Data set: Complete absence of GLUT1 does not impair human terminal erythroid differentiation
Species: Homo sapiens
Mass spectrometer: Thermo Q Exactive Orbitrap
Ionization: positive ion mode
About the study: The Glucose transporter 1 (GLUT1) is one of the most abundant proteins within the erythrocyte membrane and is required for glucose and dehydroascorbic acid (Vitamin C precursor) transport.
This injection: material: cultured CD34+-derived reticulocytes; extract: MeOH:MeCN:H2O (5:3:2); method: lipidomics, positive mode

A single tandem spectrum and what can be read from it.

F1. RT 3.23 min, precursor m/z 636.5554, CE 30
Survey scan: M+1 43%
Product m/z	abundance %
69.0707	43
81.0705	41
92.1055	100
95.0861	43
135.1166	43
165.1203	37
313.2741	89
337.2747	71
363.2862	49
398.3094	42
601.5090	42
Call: Best ion formula, uncertain: C39H74NO5+.
Annotated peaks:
- m/z 69.0707 C5H9+
- m/z 81.0705 C6H9+
- m/z 95.0861 C7H11+
- m/z 135.1166 C10H15+
- m/z 313.2741 C19H37O3+
- m/z 337.2747 C21H37O3+
